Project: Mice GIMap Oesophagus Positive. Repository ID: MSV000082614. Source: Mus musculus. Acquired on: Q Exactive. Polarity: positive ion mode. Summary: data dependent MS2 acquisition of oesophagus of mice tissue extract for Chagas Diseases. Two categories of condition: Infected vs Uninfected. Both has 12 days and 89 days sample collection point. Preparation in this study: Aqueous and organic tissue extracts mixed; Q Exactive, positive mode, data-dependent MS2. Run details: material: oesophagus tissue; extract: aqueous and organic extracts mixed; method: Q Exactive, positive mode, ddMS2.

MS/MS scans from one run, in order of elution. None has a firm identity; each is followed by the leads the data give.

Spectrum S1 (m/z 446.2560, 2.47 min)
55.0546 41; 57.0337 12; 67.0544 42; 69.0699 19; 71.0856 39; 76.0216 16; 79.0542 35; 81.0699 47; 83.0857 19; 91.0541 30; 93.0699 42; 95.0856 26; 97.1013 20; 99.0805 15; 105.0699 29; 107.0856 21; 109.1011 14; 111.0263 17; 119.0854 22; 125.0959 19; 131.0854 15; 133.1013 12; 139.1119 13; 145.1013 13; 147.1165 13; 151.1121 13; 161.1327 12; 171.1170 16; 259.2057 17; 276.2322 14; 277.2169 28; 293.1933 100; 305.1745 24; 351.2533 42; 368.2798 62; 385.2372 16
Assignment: Small ions: 171.1170 C13H15+, 161.1327 C12H17+, 151.1121 C10H15O+, 147.1165 C11H15+, 145.1013 C11H13+, 139.1119 C9H15O+, 133.1013 C10H13+, 131.0854 C10H11+, 125.0959 C8H13O+, 119.0854 C9H11+, 109.1011 C8H13+, 107.0856 C8H11+, 105.0699 C8H9+, 99.0805 C6H11O+, 97.1013 C7H13+, 95.0856 C7H11+, 93.0699 C7H9+, 91.0541 C7H7+, 83.0857 C6H11+, 81.0699 C6H9+, 79.0542 C6H7+, 71.0856 C5H11+, 69.0699 C5H9+, 67.0544 C5H7+, 57.0337 C3H5O+, 55.0546 C4H7+. Possible markers: 91.0541 (benzyl or tropylium). Ranked ion formulas (unconfirmed): C22H40NO6S+ (96% of fragment height). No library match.

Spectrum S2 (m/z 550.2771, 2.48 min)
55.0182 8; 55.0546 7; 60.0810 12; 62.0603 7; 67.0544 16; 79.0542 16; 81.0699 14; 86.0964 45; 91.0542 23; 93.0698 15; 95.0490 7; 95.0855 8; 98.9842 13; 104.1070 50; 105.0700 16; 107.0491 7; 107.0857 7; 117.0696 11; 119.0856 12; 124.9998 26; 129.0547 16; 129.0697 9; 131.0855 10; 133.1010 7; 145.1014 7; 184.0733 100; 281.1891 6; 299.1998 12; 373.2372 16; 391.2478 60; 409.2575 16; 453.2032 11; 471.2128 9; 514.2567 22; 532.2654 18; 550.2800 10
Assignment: Precursor loses 2 H2O to 514.2567, C2H8NO4P to 409.2575. Ranked ion formulas (unconfirmed): C25H45NO10P+ (100% of fragment height); C30H41NNaO7+ (100% of fragment height). Top candidate: [M+H]+ of C25H44NO10P. If C25H45NO10P+: main product ions: 532.2654 C25H43NO9P+, 514.2567 C25H41NO8P+, 471.2128 C23H36O8P+, 453.2032 C23H34O7P+, 409.2575 C23H37O6+, 391.2478 C23H35O5+, 373.2372 C23H33O4+, 299.1998 C20H27O2+, 281.1891 C20H25O+, 184.0733 C5H15NO4P+, 145.1014 C11H13+, 133.1010 C10H13+, 131.0855 C10H11+, 129.0697 C10H9+, 129.0547 C6H9O3+, 124.9998 C2H6O4P+, 119.0856 C9H11+, 117.0696 C9H9+, 107.0857 C8H11+, 107.0491 C7H7O+, 105.0700 C8H9+, 104.1070 C5H14NO+, 98.9842 H4O4P+, 95.0855 C7H11+, 95.0490 C6H7O+, 93.0698 C7H9+, 91.0542 C7H7+, 86.0964 C5H12N+, 81.0699 C6H9+, 79.0542 C6H7+, 67.0544 C5H7+, 62.0603 C2H8NO+, 60.0810 C3H10N+, 55.0546 C4H7+, 55.0182 C3H3O+. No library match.

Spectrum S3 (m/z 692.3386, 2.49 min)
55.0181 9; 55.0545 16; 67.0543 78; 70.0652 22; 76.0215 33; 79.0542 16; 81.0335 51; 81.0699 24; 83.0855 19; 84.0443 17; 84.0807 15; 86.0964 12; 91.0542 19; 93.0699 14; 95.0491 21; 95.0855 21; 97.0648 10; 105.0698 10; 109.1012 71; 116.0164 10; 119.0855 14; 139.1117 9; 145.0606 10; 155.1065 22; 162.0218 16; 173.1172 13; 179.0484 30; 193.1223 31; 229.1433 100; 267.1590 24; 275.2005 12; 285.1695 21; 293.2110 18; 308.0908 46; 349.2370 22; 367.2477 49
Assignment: Small ions: 173.1172 C9H17O3+, 155.1065 C9H15O2+, 145.0606 C5H9N2O3+, 139.1117 C9H15O+, 119.0855 C9H11+, 109.1012 C8H13+, 105.0698 C8H9+, 97.0648 C6H9O+, 95.0855 C7H11+, 95.0491 C6H7O+, 93.0699 C7H9+, 91.0542 C7H7+, 86.0964 C5H12N+, 84.0807 C5H10N+, 84.0443 C4H6NO+, 83.0855 C6H11+, 81.0699 C6H9+, 81.0335 C5H5O+, 79.0542 C6H7+, 70.0652 C4H8N+, 67.0543 C5H7+, 55.0545 C4H7+, 55.0181 C3H3O+. Possible markers: 91.0542 (benzyl or tropylium), 84.0807 (lysine or pipecolate immonium), 84.0443 (glutamate or glutamine fragment). No confident formula. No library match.

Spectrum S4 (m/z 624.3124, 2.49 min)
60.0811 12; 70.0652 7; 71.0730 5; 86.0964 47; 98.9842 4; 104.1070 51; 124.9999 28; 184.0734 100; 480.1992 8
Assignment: Tentative composition C28H51NO12P+.
Annotated peaks: 60.0811 = C3H10N+; 70.0652 = C4H8N+; 86.0964 = C5H12N+; 98.9842 = H4O4P+; 104.1070 = C5H14NO+; 124.9999 = C2H6O4P+; 184.0734 = C5H15NO4P+; 480.1992 = C20H35NO10P+

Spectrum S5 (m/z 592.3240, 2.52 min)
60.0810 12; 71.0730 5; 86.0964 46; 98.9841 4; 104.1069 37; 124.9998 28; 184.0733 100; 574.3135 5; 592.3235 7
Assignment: Tentatively 2-(prostaglandin H2)-glycero-3-phosphocholine, CCCCCC(O)C=CC1C2CC(OO2)C1CC=CCCCC(=O)OC(CO)COP(=O)([O-])OCC[N+](C)(C)C or a related isomer (C28H50NO10P, [M+H]+). Class: Fatty Acyls.
Chance of each structure for C28H50NO10P [M+H]+: 2-(prostaglandin H2)-glycero-3-phosphocholine, CCCCCC(O)C=CC1C2CC(OO2)C1CC=CCCCC(=O)OC(CO)COP(=O)([O-])OCC[N+](C)(C)C (0.17); 2-(prostaglandin E2)-glycero-3-phosphocholine, CCCCCC(O)C=CC1C(O)CC(=O)C1CC=CCCCC(=O)OC(CO)COP(=O)([O-])OCC[N+](C)(C)C (0.12); not listed (0.71)
Annotated peaks: 60.0810 = C3H10N+; 86.0964 = C5H12N+; 98.9841 = H4O4P+; 104.1069 = C5H14NO+; 124.9998 = C2H6O4P+; 184.0733 = C5H15NO4P+; 574.3135 = C28H49NO9P+ (H2O lost); 592.3235 = C28H51NO10P+ (precursor)

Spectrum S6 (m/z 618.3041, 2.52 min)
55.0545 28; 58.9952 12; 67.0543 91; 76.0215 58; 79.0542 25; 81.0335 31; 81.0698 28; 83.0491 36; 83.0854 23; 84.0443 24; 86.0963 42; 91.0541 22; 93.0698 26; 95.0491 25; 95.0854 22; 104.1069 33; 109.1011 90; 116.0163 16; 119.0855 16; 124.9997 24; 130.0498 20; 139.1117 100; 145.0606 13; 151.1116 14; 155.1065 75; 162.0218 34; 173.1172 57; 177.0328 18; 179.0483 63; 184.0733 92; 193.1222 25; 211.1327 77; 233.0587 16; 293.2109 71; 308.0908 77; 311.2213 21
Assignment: Small ions: 173.1172 C9H17O3+, 155.1065 C9H15O2+, 151.1116 C10H15O+, 145.0606 C5H9N2O3+, 139.1117 C9H15O+, 130.0498 C5H8NO3+, 119.0855 C9H11+, 109.1011 C8H13+, 104.1069 C5H14NO+, 95.0854 C7H11+, 95.0491 C6H7O+, 93.0698 C7H9+, 91.0541 C7H7+, 86.0963 C5H12N+, 84.0443 C4H6NO+, 83.0854 C6H11+, 83.0491 C5H7O+, 81.0698 C6H9+, 81.0335 C5H5O+, 79.0542 C6H7+, 67.0543 C5H7+, 55.0545 C4H7+. Possible markers: 104.1069 (choline), 91.0541 (benzyl or tropylium), 84.0443 (glutamate or glutamine fragment). Ranked ion formulas (unconfirmed): C28H48N3O10S+ (100% of fragment height). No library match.

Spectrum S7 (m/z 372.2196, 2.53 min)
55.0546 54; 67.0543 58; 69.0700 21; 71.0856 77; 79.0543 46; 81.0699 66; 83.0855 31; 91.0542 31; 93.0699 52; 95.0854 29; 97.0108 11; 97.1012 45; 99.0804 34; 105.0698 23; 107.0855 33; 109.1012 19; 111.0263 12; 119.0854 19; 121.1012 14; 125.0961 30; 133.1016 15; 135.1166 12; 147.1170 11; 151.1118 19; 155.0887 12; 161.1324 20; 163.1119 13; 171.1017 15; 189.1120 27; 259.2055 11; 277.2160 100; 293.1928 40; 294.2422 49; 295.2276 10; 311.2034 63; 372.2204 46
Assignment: Ranked ion formulas (unconfirmed): C19H34NO4S+ (100% of fragment height). Top candidate: [M+H]+ of C19H33NO4S. If C19H34NO4S+: fragments: 311.2034 C18H31O2S+, 295.2276 C18H31O3+, 294.2422 C18H32NO2+, 293.1928 C18H29OS+, 277.2160 C18H29O2+, 259.2055 C18H27O+, 189.1120 C9H17O4+, 171.1017 C9H15O3+, 163.1119 C11H15O+, 161.1324 C12H17+, 155.0887 C9H15S+, 151.1118 C10H15O+, 147.1170 C11H15+, 135.1166 C10H15+, 133.1016 C10H13+, 125.0961 C8H13O+, 121.1012 C9H13+, 119.0854 C9H11+, 111.0263 C6H7S+, 109.1012 C8H13+, 107.0855 C8H11+, 105.0698 C8H9+, 99.0804 C6H11O+, 97.1012 C7H13+, 97.0108 C5H5S+, 95.0854 C7H11+, 93.0699 C7H9+, 91.0542 C7H7+, 83.0855 C6H11+, 81.0699 C6H9+, 79.0543 C6H7+, 71.0856 C5H11+, 69.0700 C5H9+, 67.0543 C5H7+, 55.0546 C4H7+. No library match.

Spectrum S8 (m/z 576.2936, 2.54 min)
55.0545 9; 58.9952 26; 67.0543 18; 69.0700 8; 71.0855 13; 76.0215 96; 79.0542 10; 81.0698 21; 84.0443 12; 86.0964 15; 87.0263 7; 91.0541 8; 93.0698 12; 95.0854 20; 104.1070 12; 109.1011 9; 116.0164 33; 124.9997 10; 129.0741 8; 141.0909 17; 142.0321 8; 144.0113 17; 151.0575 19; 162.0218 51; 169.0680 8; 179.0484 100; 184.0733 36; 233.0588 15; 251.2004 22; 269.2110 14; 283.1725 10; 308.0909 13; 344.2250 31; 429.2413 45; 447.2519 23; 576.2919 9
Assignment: Precursor loses C5H7NO3 to 447.2519. Small ions: 141.0909 C8H13O2+, 109.1011 C8H13+, 104.1070 C5H14NO+, 95.0854 C7H11+, 93.0698 C7H9+, 91.0541 C7H7+, 86.0964 C5H12N+, 84.0443 C4H6NO+, 81.0698 C6H9+, 79.0542 C6H7+, 71.0855 C5H11+, 69.0700 C5H9+, 67.0543 C5H7+, 55.0545 C4H7+. Ranked ion formulas (unconfirmed): C26H46N3O9S+ (100% of fragment height). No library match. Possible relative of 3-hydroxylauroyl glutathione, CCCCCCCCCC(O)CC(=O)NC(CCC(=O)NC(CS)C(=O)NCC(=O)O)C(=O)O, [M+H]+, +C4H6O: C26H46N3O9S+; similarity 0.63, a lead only.

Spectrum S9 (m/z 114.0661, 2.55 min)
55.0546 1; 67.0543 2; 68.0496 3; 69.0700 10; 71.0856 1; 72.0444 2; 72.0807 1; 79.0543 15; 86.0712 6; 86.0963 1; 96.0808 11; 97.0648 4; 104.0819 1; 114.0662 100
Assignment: The ion is C4H8N3O+. A better scan would help confirm this.

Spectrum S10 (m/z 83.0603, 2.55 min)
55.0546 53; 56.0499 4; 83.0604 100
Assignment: C4H7N2+; most likely C4H6N2 as [M+H]+. No structure assigned.

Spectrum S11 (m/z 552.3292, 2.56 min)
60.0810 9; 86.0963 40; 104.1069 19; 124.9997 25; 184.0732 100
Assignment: Tentatively the lipid LPC 18:2;O2 (C26H50NO9P, [M+H]+).
Annotated peaks: 60.0810 = C3H10N+; 86.0963 = C5H12N+; 104.1069 = C5H14NO+; 124.9997 = C2H6O4P+; 184.0732 = C5H15NO4P+

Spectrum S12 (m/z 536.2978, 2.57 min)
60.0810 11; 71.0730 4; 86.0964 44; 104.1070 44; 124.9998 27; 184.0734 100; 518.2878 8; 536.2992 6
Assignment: Ranked ion formulas (unconfirmed): C25H47NO9P+ (98% of fragment height); C27H47KNO7+ (98% of fragment height); C30H43NNaO6+ (98% of fragment height). Top candidate: [M+H]+ of C25H46NO9P. If C25H47NO9P+: main product ions: 518.2878 C25H45NO8P+, 184.0734 C5H15NO4P+, 124.9998 C2H6O4P+, 104.1070 C5H14NO+, 86.0964 C5H12N+, 60.0810 C3H10N+. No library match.

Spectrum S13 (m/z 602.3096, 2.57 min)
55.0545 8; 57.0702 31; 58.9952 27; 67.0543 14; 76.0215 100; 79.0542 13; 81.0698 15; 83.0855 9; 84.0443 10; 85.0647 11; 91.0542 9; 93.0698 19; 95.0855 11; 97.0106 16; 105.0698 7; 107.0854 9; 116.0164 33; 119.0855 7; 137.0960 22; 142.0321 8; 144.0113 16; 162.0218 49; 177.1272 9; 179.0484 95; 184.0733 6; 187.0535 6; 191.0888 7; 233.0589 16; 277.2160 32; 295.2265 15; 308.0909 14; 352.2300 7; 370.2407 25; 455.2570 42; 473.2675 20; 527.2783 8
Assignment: C28H48N3O9S+; most likely C28H47N3O9S as [M+H]+. No structure assigned. Class: Carboxylic acids and derivatives.
Annotated peaks: 55.0545 = C4H7+; 57.0702 = C4H9+; 58.9952 = C2H3S+; 67.0543 = C5H7+; 76.0215 = C2H6NS+; 79.0542 = C6H7+; 81.0698 = C6H9+; 83.0855 = C6H11+; 84.0443 = C4H6NO+; 85.0647 = C5H9O+; 91.0542 = C7H7+; 93.0698 = C7H9+; 95.0855 = C7H11+; 97.0106 = C5H5S+; 105.0698 = C8H9+; 107.0854 = C8H11+; 116.0164 = C4H6NOS+; 119.0855 = C9H11+; 137.0960 = C9H13O+; 142.0321 = C6H8NOS+; 144.0113 = C5H6NO2S+; 162.0218 = C5H8NO3S+; 177.1272 = C12H17O+; 191.0888 = C12H15S+; 277.2160 = C18H29O2+; 295.2265 = C18H31O3+; 352.2300 = C20H34NO2S+; 370.2407 = C20H36NO3S+; 455.2570 = C23H39N2O5S+; 473.2675 = C23H41N2O6S+; 527.2783 = C26H43N2O7S+ (C2H5NO2 lost)

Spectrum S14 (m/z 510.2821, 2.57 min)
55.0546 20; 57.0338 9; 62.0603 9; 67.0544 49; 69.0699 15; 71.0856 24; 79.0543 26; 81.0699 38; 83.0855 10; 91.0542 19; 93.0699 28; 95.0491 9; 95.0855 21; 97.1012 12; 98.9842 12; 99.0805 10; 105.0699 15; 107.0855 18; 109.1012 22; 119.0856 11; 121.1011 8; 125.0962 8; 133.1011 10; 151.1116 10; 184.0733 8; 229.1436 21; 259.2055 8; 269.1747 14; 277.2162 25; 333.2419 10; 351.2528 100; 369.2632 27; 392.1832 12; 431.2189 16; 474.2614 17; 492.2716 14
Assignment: Tentative composition C23H45NO9P+. Another ion of the same compound would help confirm this.
Annotated peaks: 55.0546 = C4H7+; 57.0338 = C3H5O+; 62.0603 = C2H8NO+; 67.0544 = C5H7+; 69.0699 = C5H9+; 71.0856 = C5H11+; 79.0543 = C6H7+; 81.0699 = C6H9+; 83.0855 = C6H11+; 91.0542 = C7H7+; 93.0699 = C7H9+; 95.0491 = C6H7O+; 95.0855 = C7H11+; 97.1012 = C7H13+; 98.9842 = H4O4P+; 99.0805 = C6H11O+; 105.0699 = C8H9+; 107.0855 = C8H11+; 109.1012 = C8H13+; 119.0856 = C9H11+; 121.1011 = C9H13+; 125.0962 = C8H13O+; 133.1011 = C10H13+; 151.1116 = C10H15O+; 184.0733 = C5H15NO4P+; 229.1436 = C12H21O4+; 259.2055 = C18H27O+; 269.1747 = C15H25O4+; 277.2162 = C18H29O2+; 333.2419 = C21H33O3+; 351.2528 = C21H35O4+; 369.2632 = C21H37O5+; 392.1832 = C17H31NO7P+; 431.2189 = C21H36O7P+ (C2H9NO2 lost); 474.2614 = C23H41NO7P+ (2 H2O lost); 492.2716 = C23H43NO8P+ (H2O lost)

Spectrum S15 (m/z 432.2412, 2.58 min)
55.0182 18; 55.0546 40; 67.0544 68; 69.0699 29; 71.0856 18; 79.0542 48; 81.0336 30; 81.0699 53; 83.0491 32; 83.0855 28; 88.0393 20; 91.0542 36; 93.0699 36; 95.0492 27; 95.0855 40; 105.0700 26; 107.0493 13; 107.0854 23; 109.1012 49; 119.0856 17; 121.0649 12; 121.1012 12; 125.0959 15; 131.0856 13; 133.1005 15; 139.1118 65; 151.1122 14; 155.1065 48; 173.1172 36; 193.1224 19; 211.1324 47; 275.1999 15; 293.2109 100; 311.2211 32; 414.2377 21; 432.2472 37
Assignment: Ranked ion formulas (unconfirmed): C21H38NO6S+ (100% of fragment height). If C21H38NO6S+: assigned ions: 311.2211 C18H31O4+, 293.2109 C18H29O3+, 275.1999 C18H27O2+, 211.1324 C12H19O3+, 193.1224 C12H17O2+, 173.1172 C9H17O3+, 155.1065 C9H15O2+, 151.1122 C10H15O+, 139.1118 C9H15O+, 133.1005 C10H13+, 131.0856 C10H11+, 125.0959 C8H13O+, 121.1012 C9H13+, 121.0649 C8H9O+, 119.0856 C9H11+, 109.1012 C8H13+, 107.0854 C8H11+, 107.0493 C7H7O+, 105.0700 C8H9+, 95.0855 C7H11+, 95.0492 C6H7O+, 93.0699 C7H9+, 91.0542 C7H7+, 88.0393 C3H6NO2+, 83.0855 C6H11+, 83.0491 C5H7O+, 81.0699 C6H9+, 81.0336 C5H5O+, 79.0542 C6H7+, 71.0856 C5H11+, 69.0699 C5H9+, 67.0544 C5H7+, 55.0546 C4H7+, 55.0182 C3H3O+. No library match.

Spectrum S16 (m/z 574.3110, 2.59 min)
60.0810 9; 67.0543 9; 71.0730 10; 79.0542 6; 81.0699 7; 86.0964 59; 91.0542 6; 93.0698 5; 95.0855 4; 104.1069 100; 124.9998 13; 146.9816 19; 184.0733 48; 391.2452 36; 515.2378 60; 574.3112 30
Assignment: Tentatively the lipid LPC 18:2;O2 (C26H50NO9P, [M+Na]+). A better scan would help confirm this.
Annotated peaks: 60.0810 = C3H10N+; 67.0543 = C5H7+; 79.0542 = C6H7+; 81.0699 = C6H9+; 86.0964 = C5H12N+; 91.0542 = C7H7+; 93.0698 = C7H9+; 95.0855 = C7H11+; 104.1069 = C5H14NO+; 146.9816 = C2H5NaO4P+; 391.2452 = C21H36NaO5+; 515.2378 = C23H41NaO9P+ (C3H9N lost); 574.3112 = C26H50NNaO9P+ (precursor)
